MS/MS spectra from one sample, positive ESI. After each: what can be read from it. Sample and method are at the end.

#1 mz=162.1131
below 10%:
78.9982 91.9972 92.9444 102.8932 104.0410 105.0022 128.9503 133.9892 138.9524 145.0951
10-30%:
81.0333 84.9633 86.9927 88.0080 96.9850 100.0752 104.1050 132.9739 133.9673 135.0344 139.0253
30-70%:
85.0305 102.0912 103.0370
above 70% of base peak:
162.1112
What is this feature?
Best ion formula, uncertain: C7H16NO3+. Much of the strong signal is not assigned to this ion. Retention time: 0.2 min.

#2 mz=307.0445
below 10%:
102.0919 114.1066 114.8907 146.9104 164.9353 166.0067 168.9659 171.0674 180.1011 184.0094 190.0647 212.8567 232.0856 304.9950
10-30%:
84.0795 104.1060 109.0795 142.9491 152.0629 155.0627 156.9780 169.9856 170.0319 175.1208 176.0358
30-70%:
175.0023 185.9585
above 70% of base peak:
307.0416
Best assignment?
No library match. Formula: undetermined. Precursor loses C5H8O4 to 175.0023. Low-mass fragments fit 104.1060 C5H14NO+, 102.0919 C5H12NO+. Often a marker: 104.1060 (choline); isomers are possible. Retention time: 0.3 min.

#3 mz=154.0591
below 10%:
93.0430 [C3H6N2Na+ loss of CH3NO2] 110.0358 110.0532
10-30%:
95.0629 110.0702
30-70%:
85.0772
above 70% of base peak:
136.0475 [C4H7N3NaO+ loss of H2O]
Annotation?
Best ion formula, uncertain: C4H9N3NaO2+. This scan alone may not settle the call. Confidence 0.82. Retention time: 0.3 min.
Candidates for C4H9N3O2 [M+Na]+, with the chance of each: Creatine, CN(CC(=O)O)C(=N)N 0.28; none of these 0.72

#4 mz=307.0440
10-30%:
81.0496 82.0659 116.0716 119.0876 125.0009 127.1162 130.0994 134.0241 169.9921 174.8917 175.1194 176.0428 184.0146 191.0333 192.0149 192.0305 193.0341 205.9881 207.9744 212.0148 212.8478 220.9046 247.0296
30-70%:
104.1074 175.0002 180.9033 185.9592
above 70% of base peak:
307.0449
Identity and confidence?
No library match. Formula: undetermined. Low-mass fragments fit 116.0716 C5H10NO2+, 104.1074 C5H14NO+, 82.0659 C5H8N+. Often a marker: 104.1074 (choline); isomers are possible. Retention time: 0.3 min.

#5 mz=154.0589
below 10%:
81.0336 82.0422 105.0461 110.0352 112.0082 125.0096 130.0634 136.0783 137.0458
10-30%:
85.0766 [C4H9N2+ loss of NNaO2] 110.0723
above 70% of base peak:
136.0472 [C4H7N3NaO+ loss of H2O]
What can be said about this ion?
Best ion formula, uncertain: C4H9N3NaO2+. Confidence 0.84. Retention time: 0.3 min.
Candidates for C4H9N3O2 [M+Na]+, with the chance of each: Creatine, CN(CC(=O)O)C(=N)N 0.37; triazinane-4-carboxylic acid, O=C(O)C1CCNNN1 0.03; none of these 0.60

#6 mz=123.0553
10-30%:
78.0329 [C5H4N+ loss of CH3NO] 96.0442 [C5H6NO+ loss of HCN]
30-70%:
80.0493 [C5H6N+ loss of HNCO]
above 70% of base peak:
123.0557 [C6H7N2O+ (precursor)]
What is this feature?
[M+H]+ of C6H6N2O, probably Nicotinamide, NC(=O)c1cccnc1. Class: Pyridines and derivatives. Confidence 0.90. Retention time: 0.4 min.
Candidates for C6H6N2O [M+H]+, with the chance of each: Nicotinamide, NC(=O)c1cccnc1 0.90; none of these 0.10

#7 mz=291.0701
below 10%:
84.0811 [C5H10N+] 85.0243 91.0545 112.0081 112.8987 118.0876 124.0257 130.0820 143.0060 157.0449 169.9837 [C4N3O5+] 170.9878 174.0116 176.0007 176.9981 181.9781 184.0107 192.0301 [C9H6NO4+ loss of CH6N3NaO] 200.8831 205.1676 209.0390 289.1045 291.0714 [C10H12N4NaO5+ (precursor)]
10-30%:
142.9480
30-70%:
162.1137
above 70% of base peak:
159.0280 [C5H4N4NaO+]
Which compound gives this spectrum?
Best ion formula, uncertain: C10H12N4NaO5+. Confidence 0.66. Retention time: 0.4 min.
Candidates for C10H12N4O5 [M+Na]+, with the chance of each: Inosine, O=c1nc[nH]c2c1ncn2C1OC(CO)C(O)C1O 0.26; none of these 0.74

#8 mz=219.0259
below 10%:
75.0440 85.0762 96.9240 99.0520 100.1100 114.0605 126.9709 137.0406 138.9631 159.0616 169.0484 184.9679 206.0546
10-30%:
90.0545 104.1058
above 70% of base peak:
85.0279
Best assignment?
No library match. Formula: undetermined. Low-mass fragments fit 90.0545 C3H8NO2+, 85.0279 C4H5O2+, 75.0440 C3H7O2+. Retention time: 0.4 min.

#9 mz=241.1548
below 10%:
85.0809 88.0470 98.0984 99.1015 100.1116 [C6H14N+] 104.1058 112.0531 116.0729 124.0757 [C7H10NO+] 126.0548 [C6H8NO2+] 126.1002 128.1066 [C7H14NO+] 137.0452 144.1057 150.0880 152.1059 [C9H14NO+ loss of C3H7NO2] 158.0826 168.1011 [C9H14NO2+ loss of C3H7NO] 171.1487 [C9H19N2O+ loss of C3H2O2] 179.0737 184.0111 185.0188 196.0964 [C10H14NO3+ loss of C2H7N] 197.0957 213.0458 213.1552
10-30%:
84.0809 [C5H10N+]
above 70% of base peak:
241.1551 [C12H21N2O3+ (precursor)]
What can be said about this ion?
Best ion formula, uncertain: C12H21N2O3+. Confidence 0.81. Retention time: 0.4 min.

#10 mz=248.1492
below 10%:
84.0821 90.0565 126.0201 145.0482 156.9722 189.0751 [C8H13O5+ loss of C3H9N]
10-30%:
86.0309 123.0541 132.0783
30-70%:
118.0852 [C5H12NO2+] 248.1495 [C11H22NO5+ (precursor)]
above 70% of base peak:
85.0281 [C4H5O2+]
Identity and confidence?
Tentatively the lipid CAR 4:0;O (C11H21NO5, [M+H]+). This scan alone may not settle the call. Confidence 0.61. Retention time: 0.4 min.

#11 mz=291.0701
below 10%:
86.0958 100.0070 110.0664 111.0725 114.8904 130.0541 136.0694 137.0463 [C5H5N4O+] 138.0658 [C6H8N3O+] 140.0803 142.9352 148.0438 148.0877 [C8H10N3+] 149.0040 162.0772 165.9969 166.0889 169.0562 173.9652 176.0033 181.9829 192.0193 204.0472 246.0420
10-30%:
85.0301 162.1147 291.0664
above 70% of base peak:
159.0282 [C5H4N4NaO+]
Which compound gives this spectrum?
[M+Na]+ of C10H12N4O5; best candidate, uncertain: Inosine, O=c1nc[nH]c2c1ncn2C1OC(CO)C(O)C1O. Class: Purine nucleosides. This scan alone may not settle the call. Confidence 0.69. Retention time: 0.4 min.
Candidates for C10H12N4O5 [M+Na]+, with the chance of each: Inosine, O=c1nc[nH]c2c1ncn2C1OC(CO)C(O)C1O 0.69; Allopurinol riboside, OCC1OC(n2ncc3c(O)ncnc32)C(O)C1O 0.04; none of these 0.27

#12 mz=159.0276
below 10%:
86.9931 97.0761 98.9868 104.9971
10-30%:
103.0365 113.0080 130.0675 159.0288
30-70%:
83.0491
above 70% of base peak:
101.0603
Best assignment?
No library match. Formula: undetermined. Retention time: 0.4 min.

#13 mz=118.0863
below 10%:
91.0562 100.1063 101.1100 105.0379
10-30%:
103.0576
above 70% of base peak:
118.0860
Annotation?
Ion formula C5H12NO2+; adduct and structure open. Retention time: 0.4 min.

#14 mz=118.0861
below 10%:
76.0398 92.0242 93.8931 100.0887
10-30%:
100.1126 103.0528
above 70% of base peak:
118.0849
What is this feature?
Best ion formula, uncertain: C5H12NO2+. Retention time: 0.5 min.

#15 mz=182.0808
below 10%:
78.0314 80.0523 83.0688 86.0949 93.0715 95.0718 98.9853 103.0553 106.9559 107.0476 113.0074 136.9357 147.0417 150.0576 157.9797 172.9491 182.0829 [C9H12NO3+ (precursor)]
10-30%:
92.0620 [C7H8+•] 95.0482 [C6H7O+ (piece *c1ccc(O)cc1)] 105.0489 120.0540 124.0983 165.0550 [C9H9O3+ loss of NH3]
30-70%:
119.0488 [C8H7O+ loss of CH5NO2] 123.0419 124.9984 136.0754 [C8H10NO+ tyrosine immonium]
above 70% of base peak:
91.0532 [C7H7+ benzyl/tropylium]
Best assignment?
[M+H]+ of C9H11NO3, probably Tyrosine, NC(Cc1ccc(O)cc1)C(=O)O. Class: Carboxylic acids and derivatives. This scan alone may not settle the call. Confidence 0.85. Retention time: 0.5 min.
Candidates for C9H11NO3 [M+H]+, with the chance of each: Tyrosine, NC(Cc1ccc(O)cc1)C(=O)O 0.85; none of these 0.15

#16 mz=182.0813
below 10%:
79.0530 93.0683 96.0500 97.9667 108.0839 108.9608 117.0559 120.0437 [C7H6NO+ loss of C2H6O2] 125.0000 131.9728 147.0408 150.0225 150.0545 [C8H8NO2+ loss of CH4O] 150.9552 182.0805 [C9H12NO3+ (precursor)]
10-30%:
86.0953 95.0488 [C6H7O+ loss of C3H5NO2] 105.0453 107.0453 109.0632 118.0658 [C8H8N+ loss of CH2O2 + H2O] 121.0653 [C8H9O+ loss of CH3NO2] 137.0789 165.0576
30-70%:
119.0496 [C8H7O+ loss of CH5NO2]
above 70% of base peak:
91.0554 123.0432 [C7H7O2+ loss of C2H5NO] 136.0751 [C8H10NO+ loss of CH2O2]
Identity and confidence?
Ion formula C9H12NO3+; adduct and structure open. Class: Carboxylic acids and derivatives. This scan alone may not settle the call. Confidence 0.98. Retention time: 0.5 min.

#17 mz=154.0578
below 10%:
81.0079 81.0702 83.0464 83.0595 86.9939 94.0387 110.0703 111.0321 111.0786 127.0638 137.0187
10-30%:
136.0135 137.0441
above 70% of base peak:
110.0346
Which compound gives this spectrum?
Best ion formula, uncertain: C4H9N3NaO2+. This scan alone may not settle the call. Retention time: 0.5 min.

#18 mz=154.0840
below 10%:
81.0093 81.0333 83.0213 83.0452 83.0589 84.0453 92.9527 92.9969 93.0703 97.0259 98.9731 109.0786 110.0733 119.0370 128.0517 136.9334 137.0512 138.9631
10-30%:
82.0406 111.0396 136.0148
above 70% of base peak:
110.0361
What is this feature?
Best ion formula, uncertain: C6H13NNaO2+. This ion alone may not settle the call. Much of the strong signal is not assigned to this ion. Retention time: 0.5 min.

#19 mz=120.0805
below 10%:
91.0523 106.0277 110.0612 118.0665
10-30%:
80.0433 92.0228 105.0452
30-70%:
93.0704 [C7H9+ loss of HCN] 120.0815 [C8H10N+ (precursor)]
above 70% of base peak:
103.0546 [C8H7+ loss of NH3]
Best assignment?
Ion formula C8H10N+; adduct and structure open. This scan alone may not settle the call. Confidence 0.98. Retention time: 0.6 min.

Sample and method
Organism or sample type: Mus musculus
MS platform: maXis
Sample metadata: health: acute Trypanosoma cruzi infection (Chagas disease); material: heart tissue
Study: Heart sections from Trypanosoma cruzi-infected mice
